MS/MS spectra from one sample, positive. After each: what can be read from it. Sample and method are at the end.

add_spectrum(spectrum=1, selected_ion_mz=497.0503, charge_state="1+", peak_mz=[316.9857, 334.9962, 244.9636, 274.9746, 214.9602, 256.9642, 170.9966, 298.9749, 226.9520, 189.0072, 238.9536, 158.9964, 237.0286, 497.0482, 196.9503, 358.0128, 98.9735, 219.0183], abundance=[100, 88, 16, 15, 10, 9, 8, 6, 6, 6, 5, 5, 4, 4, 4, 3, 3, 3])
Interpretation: Probably not a sample metabolite as such: iron adduct ion, FeC18H21N2O11+. Retention 0.4 min.

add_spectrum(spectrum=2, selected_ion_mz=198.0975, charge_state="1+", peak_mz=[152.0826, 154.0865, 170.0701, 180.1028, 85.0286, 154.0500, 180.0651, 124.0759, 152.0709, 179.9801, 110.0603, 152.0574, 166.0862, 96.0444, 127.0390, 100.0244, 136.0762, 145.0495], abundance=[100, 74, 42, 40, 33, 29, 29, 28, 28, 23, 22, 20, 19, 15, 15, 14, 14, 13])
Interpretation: Best ion formula, uncertain: C6H16NO6+. This scan alone may not settle the call. Retention 0.4 min.

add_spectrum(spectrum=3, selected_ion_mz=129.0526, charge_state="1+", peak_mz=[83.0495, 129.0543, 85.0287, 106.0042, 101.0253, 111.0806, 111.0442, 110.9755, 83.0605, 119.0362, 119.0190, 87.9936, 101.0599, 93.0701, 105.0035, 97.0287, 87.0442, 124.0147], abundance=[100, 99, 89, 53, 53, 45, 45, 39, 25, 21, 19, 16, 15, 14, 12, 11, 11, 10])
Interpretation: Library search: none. Formula: undetermined. Small ions: 87.0442 C4H7O2+, 85.0287 C4H5O2+, 83.0605 C4H7N2+. Retention 0.4 min.

add_spectrum(spectrum=4, selected_ion_mz=152.1073, charge_state="1+", peak_mz=[152.1072, 108.0809, 134.0965, 124.0759, 135.0303, 128.0456, 110.0351, 106.0654, 134.0602, 93.0576, 137.0838, 128.9861, 124.0395, 146.9966, 94.0652, 129.0397, 129.0201, 109.0514], abundance=[100, 21, 3, 2, 2, 2, 1, 1, 1, 1, 1, 1, 1, 1, 1, 1, 1, 1], label=["C9H14NO+ (precursor)", "C7H10N+ (C2H4O lost)", "C9H12N+ (H2O lost)", "C7H10NO+ (C2H4 lost)", "", "", "", "C7H8N+ (C2H6O lost)", "", "", "", "", "", "", "C6H8N+ (C3H6O lost)", "", "", ""])
Interpretation: Likely formula C9H13NO ([M+H]+, ion C9H14NO+). Retention 0.4 min.

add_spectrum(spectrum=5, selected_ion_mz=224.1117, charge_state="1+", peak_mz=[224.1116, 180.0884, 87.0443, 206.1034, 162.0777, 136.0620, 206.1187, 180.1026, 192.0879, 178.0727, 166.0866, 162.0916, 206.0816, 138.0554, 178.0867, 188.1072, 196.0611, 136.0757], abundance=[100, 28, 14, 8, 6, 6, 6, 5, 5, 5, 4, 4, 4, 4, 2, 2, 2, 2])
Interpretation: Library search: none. Formula: undetermined. Small ions: 87.0443 C4H7O2+. Retention 0.4 min.

add_spectrum(spectrum=6, selected_ion_mz=183.1004, charge_state="1+", peak_mz=[95.0493, 165.1028, 123.0443, 123.0806, 99.0442, 183.1010, 165.0909, 109.0650, 125.0600, 95.0857, 140.0470, 137.0964, 155.0704, 137.1076, 137.0603, 155.0343, 147.0807, 165.0741], abundance=[100, 52, 50, 35, 24, 24, 22, 21, 21, 16, 14, 14, 13, 13, 12, 12, 10, 10], label=["C6H7O+ (C4H8O2 lost)", "", "C7H7O2+ (C3H8O lost)", "", "C5H7O2+ (C5H8O lost)", "C10H15O3+ (precursor)", "C10H13O2+ (H2O lost)", "C7H9O+ (C3H6O2 lost)", "C7H9O2+ (C3H6O lost)", "C7H11+ (C3H4O3 lost)", "C7H8O3+•", "C9H13O+ (CH2O2 lost)", "C8H11O3+ (C2H4 lost)", "", "C8H9O2+ (C2H6O lost)", "", "C10H11O+ (2 H2O lost)", ""])
Interpretation: Likely formula C10H14O3 ([M+H]+, ion C10H15O3+). Retention 0.5 min.

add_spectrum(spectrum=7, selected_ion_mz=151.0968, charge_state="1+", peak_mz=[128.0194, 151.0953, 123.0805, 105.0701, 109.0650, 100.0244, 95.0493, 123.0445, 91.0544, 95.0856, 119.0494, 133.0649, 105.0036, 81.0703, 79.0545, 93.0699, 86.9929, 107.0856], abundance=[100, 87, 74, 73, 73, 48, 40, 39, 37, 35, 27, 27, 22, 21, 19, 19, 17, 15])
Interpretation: Best ion formula, uncertain: C6H15O4+. Much of the strong signal is not assigned to this ion. Retention 0.5 min.

add_spectrum(spectrum=8, selected_ion_mz=268.1049, charge_state="1+", peak_mz=[136.0620, 268.1028, 222.0986, 178.0726, 87.0443, 224.0772, 250.1446, 182.1178, 250.0877, 232.1335], abundance=[100, 37, 30, 27, 7, 5, 4, 2, 2, 2], label=["C5H6N5+", "C10H14N5O4+ (precursor)", "C9H12N5O2+ (CH2O2 lost)", "C7H8N5O+ (C3H6O3 lost)", "C4H7O2+", "C8H10N5O3+ (C2H4O lost)", "", "", "", ""])
Interpretation: Tentatively Adenosine, Nc1ncnc2c1ncn2C1OC(CO)C(O)C1O (C10H13N5O4, [M+H]+). Likely class: Imidazopyrimidines. Retention 0.5 min.
Ranked candidates for C10H13N5O4 [M+H]+: Adenosine, Nc1ncnc2c1ncn2C1OC(CO)C(O)C1O 68%; not listed 32%

add_spectrum(spectrum=9, selected_ion_mz=175.0970, charge_state="1+", peak_mz=[89.0236, 113.0236, 131.0344, 129.1109, 119.0857, 115.0756, 85.0481, 87.0443, 84.0447, 133.1016, 147.0807, 157.0497, 91.0544, 133.0499, 139.0752, 97.0650, 116.0789, 97.0286], abundance=[100, 71, 24, 17, 15, 14, 14, 13, 13, 13, 13, 12, 11, 11, 10, 10, 8, 8], label=["C3H5O3+ (C5H10O lost)", "C5H5O3+ (C3H10O lost)", "C5H7O4+ (C3H8 lost)", "", "", "C6H11O2+ (C2H4O2 lost)", "", "C4H7O2+ (C4H8O2 lost)", "", "", "", "", "C7H7+ (CH8O4 lost)", "C5H9O4+ (C3H6 lost)", "C8H11O2+ (2 H2O lost)", "C6H9O+ (C2H6O3 lost)", "", "C5H5O2+ (C3H10O2 lost)"])
Interpretation: Likely formula C8H14O4 ([M+H]+, ion C8H15O4+). Retention 0.5 min.

add_spectrum(spectrum=10, selected_ion_mz=189.0761, charge_state="1+", peak_mz=[99.0442, 189.0762, 145.0498, 101.0235], abundance=[100, 21, 19, 4], label=["C5H7O2+ (C3H6O3 lost)", "C8H13O5+ (precursor)", "C6H9O4+ (C2H4O lost)", "C4H5O3+ (C4H8O2 lost)"])
Interpretation: Best ion formula, uncertain: C8H13O5+. Retention 0.5 min.
Ranked candidates: 1,4,7-trioxacycloundecane-8,11-dione, O=C1CCC(=O)OCCOCCO1 as [M+H]+ 30%; bis(2-hydroxyethyl) butanedioate, O=C(CCC(=O)OCCO)OCCO as [M+H-H2O]+ 9%; not listed 61%

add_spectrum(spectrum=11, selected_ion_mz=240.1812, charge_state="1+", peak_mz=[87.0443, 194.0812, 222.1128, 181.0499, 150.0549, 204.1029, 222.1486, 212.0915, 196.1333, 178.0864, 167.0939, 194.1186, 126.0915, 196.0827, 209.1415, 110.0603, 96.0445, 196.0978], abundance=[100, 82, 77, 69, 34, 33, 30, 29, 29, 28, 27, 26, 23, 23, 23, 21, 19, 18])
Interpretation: Ion formula C10H26NO5+; adduct and structure open. This scan alone may not settle the call. Retention 0.5 min.

add_spectrum(spectrum=12, selected_ion_mz=180.1026, charge_state="1+", peak_mz=[180.1021, 162.0915, 122.0602, 136.0618, 134.0966, 137.0836, 108.0445, 136.0757, 152.0704, 162.0554, 136.1121, 110.0602, 85.0285, 134.0597, 162.0306, 100.0248, 94.0652, 120.0807], abundance=[100, 18, 7, 7, 5, 2, 2, 2, 1, 1, 1, 1, 1, 1, 1, 1, 1, 1], label=["C10H14NO2+ (precursor)", "C10H12NO+ (H2O lost)", "C7H8NO+ (C3H6O lost)", "", "C9H12N+ (CH2O2 lost)", "C8H11NO+•", "C6H6NO+ (C4H8O lost)", "C8H10NO+ (C2H4O lost)", "C8H10NO2+ (C2H4 lost)", "", "C9H14N+ (CO2 lost)", "C6H8NO+ (C4H6O lost)", "C4H5O2+ (C6H9N lost)", "C8H8NO+ (C2H6O lost)", "", "", "C6H8N+ (C4H6O2 lost)", ""])
Interpretation: Likely formula C10H13NO2 ([M+H]+, ion C10H14NO2+). Retention 0.5 min.
Ranked candidates for C10H13NO2 [M+H]+: Maltoxazine, O=C1CCC2=C1N1CCCC1OC2 6%; CC(O)=C1CC(=O)C2=C1CCCN2 4%; not listed 90%

add_spectrum(spectrum=13, selected_ion_mz=220.1542, charge_state="1+", peak_mz=[130.1229, 174.1492, 220.1551, 90.0552, 202.1234, 202.1072, 184.0970, 174.0777, 202.1441, 124.0762, 85.0650, 116.0344, 160.1118, 88.0760, 160.0755, 176.0572, 98.0238, 118.0865], abundance=[100, 98, 34, 18, 7, 6, 5, 4, 4, 4, 4, 3, 3, 3, 3, 2, 2, 2], label=["C7H16NO+ (C3H6O3 lost)", "C9H20NO2+ (CH2O2 lost)", "C10H22NO4+ (precursor)", "C3H8NO2+", "", "", "", "", "C10H20NO3+ (H2O lost)", "C7H10NO+ (C3H12O3 lost)", "", "", "", "", "", "", "", ""])
Interpretation: Likely formula C10H21NO4 ([M+H]+, ion C10H22NO4+). Likely class: Carboxylic acids and derivatives. Retention 0.5 min.
Ranked candidates for C10H21NO4 [M+H]+: CC(C)CC(C(=O)O)N(CCO)CCO (in silico) 13%; CCC(C)C(C(=O)O)N(CCO)CCO (in silico) 4%; not listed 83%

add_spectrum(spectrum=14, selected_ion_mz=234.1337, charge_state="1+", peak_mz=[144.1021, 216.1393, 188.1281, 87.0442, 98.0965, 216.1025, 174.0915, 76.0397, 99.0441, 115.0754, 188.1084, 98.0604, 130.0866, 156.1015, 190.1231, 116.8886, 146.0970], abundance=[100, 81, 38, 25, 20, 20, 16, 14, 13, 11, 10, 9, 9, 8, 8, 8, 7], label=["C7H14NO2+ (C3H6O3 lost)", "", "C9H18NO3+ (CH2O2 lost)", "C4H7O2+", "C6H12N+", "", "", "C2H6NO2+", "C5H7O2+", "C6H11O2+", "", "C5H8NO+", "C6H12NO2+", "C8H14NO2+ (C2H6O3 lost)", "", "", ""])
Interpretation: Likely formula C10H19NO5 ([M+H]+, ion C10H20NO5+). This scan alone may not settle the call. Retention 0.6 min.
Ranked candidates for C10H19NO5 [M+H]+: Hopantenic acid, CC(C)(CO)C(O)C(=O)NCCCC(=O)O 9%; CC(O)C(NC(=O)CCCCCO)C(=O)O (in silico) 5%; not listed 86%

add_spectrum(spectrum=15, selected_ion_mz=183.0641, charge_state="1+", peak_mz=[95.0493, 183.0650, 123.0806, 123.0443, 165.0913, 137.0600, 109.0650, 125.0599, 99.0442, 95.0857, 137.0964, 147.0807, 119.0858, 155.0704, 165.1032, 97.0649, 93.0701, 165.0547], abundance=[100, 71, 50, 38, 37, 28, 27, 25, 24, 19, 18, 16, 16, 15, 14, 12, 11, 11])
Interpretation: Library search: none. Formula: undetermined. Small ions: 95.0857 C7H11+, 93.0701 C7H9+. Retention 0.6 min.

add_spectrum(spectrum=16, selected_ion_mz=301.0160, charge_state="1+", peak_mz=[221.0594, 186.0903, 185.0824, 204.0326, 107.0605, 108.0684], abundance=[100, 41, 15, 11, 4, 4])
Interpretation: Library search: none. Ranked ion formulas (unconfirmed): C10H10ClN4O3S+, score 0.33. Mass differences fit SO3 to 221.0594. Retention 0.6 min.

add_spectrum(spectrum=17, selected_ion_mz=171.1018, charge_state="1+", peak_mz=[139.0392, 111.0443, 111.0806, 125.0600, 83.0494, 153.0912, 125.0961, 171.1016, 81.0702, 97.0651, 95.0492, 85.0288, 109.0650, 121.0400, 153.0546, 99.0443, 79.0545, 97.0286], abundance=[100, 72, 13, 13, 11, 8, 7, 7, 6, 5, 5, 5, 5, 4, 4, 4, 4, 3], label=["", "C6H7O2+ (C3H8O lost)", "C7H11O+ (C2H4O2 lost)", "C7H9O2+ (C2H6O lost)", "C5H7O+ (C4H8O2 lost)", "C9H13O2+ (H2O lost)", "", "C9H15O3+ (precursor)", "C6H9+ (C3H6O3 lost)", "C6H9O+ (C3H6O2 lost)", "C6H7O+ (C3H8O2 lost)", "C4H5O2+ (C5H10O lost)", "C7H9O+ (C2H6O2 lost)", "", "", "", "", ""])
Interpretation: Likely formula C9H14O3 ([M+H]+, ion C9H15O3+). Retention 0.6 min.

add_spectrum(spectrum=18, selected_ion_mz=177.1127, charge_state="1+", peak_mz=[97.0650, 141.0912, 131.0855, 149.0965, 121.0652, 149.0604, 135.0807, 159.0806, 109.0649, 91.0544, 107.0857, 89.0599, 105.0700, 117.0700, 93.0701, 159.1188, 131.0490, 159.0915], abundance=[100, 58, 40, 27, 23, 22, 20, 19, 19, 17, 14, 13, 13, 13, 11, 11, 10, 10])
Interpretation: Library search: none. Formula: undetermined. Mass differences fit 2 H2O to 141.0912. Small ions: 89.0599 C4H9O2+. Retention 0.6 min.

add_spectrum(spectrum=19, selected_ion_mz=202.1072, charge_state="1+", peak_mz=[99.0443, 86.0603, 156.1387, 167.0706, 202.1074, 87.0443, 184.0973, 104.0709, 88.0396, 112.0758, 166.0865, 144.1024, 128.0708, 114.0916, 156.1022, 98.0600, 142.0868, 140.0707], abundance=[100, 67, 45, 37, 33, 23, 21, 17, 16, 12, 11, 10, 9, 8, 8, 7, 7, 7], label=["C5H7O2+", "C4H8NO+", "", "C9H11O3+ (H2O + NH3 lost)", "C9H16NO4+ (precursor)", "C4H7O2+", "C9H14NO3+ (H2O lost)", "C4H10NO2+ (C5H6O2 lost)", "C3H6NO2+", "C6H10NO+ (C3H6O3 lost)", "C9H12NO2+ (2 H2O lost)", "C7H14NO2+ (C2H2O2 lost)", "C6H10NO2+ (C3H6O2 lost)", "C6H12NO+ (C3H4O3 lost)", "C8H14NO2+ (CH2O2 lost)", "C5H8NO+", "C7H12NO2+ (C2H4O2 lost)", "C7H10NO2+ (C2H6O2 lost)"])
Interpretation: Best ion formula, uncertain: C9H16NO4+. Retention 0.6 min.
Ranked candidates for C9H15NO4 [M+H]+: 4-(4-oxopentanoylamino)butanoic acid, CC(=O)CCC(=O)NCCCC(=O)O 38%; not listed 62%

add_spectrum(spectrum=20, selected_ion_mz=210.1129, charge_state="1+", peak_mz=[164.1072, 210.1128, 192.1022, 192.1379, 146.0966, 105.0700, 124.0759, 182.0815, 120.0809, 192.0655, 150.0914, 164.0705, 87.0444, 95.0855, 136.0755, 129.0701], abundance=[100, 47, 12, 6, 4, 4, 3, 3, 3, 2, 2, 2, 2, 2, 2, 2], label=["C10H14NO+ (CH2O2 lost)", "C11H16NO3+ (precursor)", "C11H14NO2+ (H2O lost)", "", "C10H12N+ (CH2O2 + H2O lost)", "", "", "", "", "", "", "", "", "", "", ""])
Interpretation: Tentatively 2-(2-hydroxyethylamino)-3-phenylpropanoic acid, O=C(O)C(Cc1ccccc1)NCCO (C11H15NO3, [M+H]+). Likely class: Carboxylic acids and derivatives. Retention 0.6 min.
Ranked candidates for C11H15NO3 [M+H]+: 2-(2-hydroxyethylamino)-3-phenylpropanoic acid, O=C(O)C(Cc1ccccc1)NCCO 67%; not listed 33%

add_spectrum(spectrum=21, selected_ion_mz=185.1174, charge_state="1+", peak_mz=[153.0550, 125.0599, 157.0611, 121.0650, 113.0348, 85.0287, 167.0898, 97.0650, 149.0597, 167.0705, 109.0649, 113.0962, 95.0494, 111.0806, 99.0636, 111.0445, 93.0701, 139.0756], abundance=[100, 89, 80, 71, 61, 52, 46, 45, 42, 42, 41, 38, 38, 38, 38, 37, 37, 36], label=["", "C7H9O2+ (C3H8O lost)", "", "C8H9O+ (C2H8O2 lost)", "", "C4H5O2+", "", "C6H9O+ (C4H8O2 lost)", "", "", "C7H9O+ (C3H8O2 lost)", "C7H13O+ (C3H4O2 lost)", "C6H7O+ (C4H10O2 lost)", "C7H11O+ (C3H6O2 lost)", "", "C6H7O2+ (C4H10O lost)", "C7H9+ (C3H8O3 lost)", "C8H11O2+ (C2H6O lost)"])
Interpretation: Likely formula C10H16O3 ([M+H]+, ion C10H17O3+). Retention 0.6 min.

add_spectrum(spectrum=22, selected_ion_mz=159.1020, charge_state="1+", peak_mz=[99.0442, 97.0650, 87.0444, 128.9511, 113.0599, 131.0857, 135.9456, 141.0910, 115.0391, 146.9616, 123.0811, 141.0547, 95.0492, 117.0697, 81.0701, 125.9612, 153.9564, 107.9505], abundance=[100, 53, 33, 28, 21, 20, 18, 17, 17, 17, 10, 9, 8, 7, 7, 7, 6, 6], label=["C5H7O2+ (C3H8O lost)", "C6H9O+ (C2H6O2 lost)", "C4H7O2+ (C4H8O lost)", "", "C6H9O2+ (C2H6O lost)", "", "", "C8H13O2+ (H2O lost)", "C5H7O3+ (C3H8 lost)", "", "", "", "C6H7O+ (C2H8O2 lost)", "", "C6H9+ (C2H6O3 lost)", "", "", ""])
Interpretation: Likely formula C8H14O3 ([M+H]+, ion C8H15O3+). Retention 0.7 min.

add_spectrum(spectrum=23, selected_ion_mz=211.0961, charge_state="1+", peak_mz=[167.0706, 211.0949, 149.0600, 181.0862, 121.0651, 93.0702, 193.0861, 99.0443, 166.0627, 151.0756, 123.0444, 95.0494, 161.0601, 91.0544, 105.0701, 133.0648, 123.0806, 103.0545], abundance=[100, 31, 30, 21, 15, 9, 7, 6, 6, 5, 5, 5, 4, 4, 4, 4, 4, 3], label=["C9H11O3+ (C2H4O lost)", "C11H15O4+ (precursor)", "C9H9O2+ (C2H6O2 lost)", "C10H13O3+ (CH2O lost)", "C8H9O+ (C3H6O3 lost)", "C7H9+", "C11H13O3+ (H2O lost)", "C5H7O2+", "", "C9H11O2+ (C2H4O2 lost)", "C7H7O2+ (C4H8O2 lost)", "C6H7O+", "C10H9O2+ (CH6O2 lost)", "C7H7+", "", "", "", ""])
Interpretation: Best ion formula, uncertain: C11H15O4+. This scan alone may not settle the call. Retention 0.7 min.

add_spectrum(spectrum=24, selected_ion_mz=262.1655, charge_state="1+", peak_mz=[152.0707, 164.1076, 244.1346, 181.0866, 131.0493, 86.0603, 97.0275, 146.0975, 251.8718, 98.0604, 202.0879], abundance=[100, 82, 68, 61, 49, 45, 43, 41, 40, 39, 37], label=["", "C10H14NO+ (C2H10O4 lost)", "", "C10H13O3+ (C2H11NO2 lost)", "C9H7O+", "C4H8NO+", "", "C10H12N+", "", "C5H8NO+", ""])
Interpretation: Best ion formula, uncertain: C12H24NO5+. This scan alone may not settle the call. Retention 0.7 min.

add_spectrum(spectrum=25, selected_ion_mz=229.1073, charge_state="1+", peak_mz=[167.0705, 169.0866, 229.1051, 193.0861, 183.1015, 99.0443, 116.0706, 149.0603, 165.0916, 151.0754, 201.0430, 111.0806, 86.0966, 219.0540, 95.0493, 95.0858, 83.0493, 211.0959], abundance=[100, 13, 11, 6, 6, 5, 5, 4, 4, 4, 3, 3, 3, 3, 2, 2, 2, 2], label=["C9H11O3+ (C2H6O2 lost)", "C9H13O3+ (C2H4O2 lost)", "C11H17O5+ (precursor)", "C11H13O3+ (2 H2O lost)", "C10H15O3+ (CH2O2 lost)", "C5H7O2+", "", "C9H9O2+ (C2H8O3 lost)", "", "", "", "", "", "", "", "", "", ""])
Interpretation: Likely formula C11H16O5 ([M+H]+, ion C11H17O5+). This scan alone may not settle the call. Retention 0.7 min.
Ranked candidates for C11H16O5 [M+H]+: 3-(4-hydroxy-3,5-dimethoxyphenyl)propane-1,2-diol, COc1cc(CC(O)CO)cc(OC)c1O 40%; chlamydospordiol, COc1cc(=O)oc(C(C)C(C)O)c1CO 3%; not listed 57%

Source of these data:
Species named by the depositors: Homo sapiens
MS platform: Q Exactive
Sample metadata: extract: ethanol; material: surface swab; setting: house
Study: Homechem LCMS data
Accession: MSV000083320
